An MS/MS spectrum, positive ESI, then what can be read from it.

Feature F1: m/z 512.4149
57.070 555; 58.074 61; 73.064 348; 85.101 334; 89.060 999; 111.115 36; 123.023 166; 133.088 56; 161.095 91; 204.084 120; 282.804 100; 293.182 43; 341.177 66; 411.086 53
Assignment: C26H58NO8+; most likely C26H54O8 as [M+NH4]+. No structure assigned. A better scan would help confirm this. Confidence 0.76. Eluted at 5.8 min.
Assigned peaks: 57.070 C4H9+; 73.064 C4H9O+; 85.101 C6H13+; 89.060 C4H9O2+; 161.095 C11H13O+
Ranked candidates for C26H54O8 [M+NH4]+: Dodecylheptaglycol, CCCCCCCCCCCCOCCOCCOCCOCCOCCOCCOCCO: 0.31; CCCCCCOCCOCCOCCOCCOCCOCCOCCOCCCCCC: 0.03; none of these: 0.66

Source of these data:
Organism or sample type: Tunicata
Acquired on: 6545 Q-TOF LC/MS
Preparation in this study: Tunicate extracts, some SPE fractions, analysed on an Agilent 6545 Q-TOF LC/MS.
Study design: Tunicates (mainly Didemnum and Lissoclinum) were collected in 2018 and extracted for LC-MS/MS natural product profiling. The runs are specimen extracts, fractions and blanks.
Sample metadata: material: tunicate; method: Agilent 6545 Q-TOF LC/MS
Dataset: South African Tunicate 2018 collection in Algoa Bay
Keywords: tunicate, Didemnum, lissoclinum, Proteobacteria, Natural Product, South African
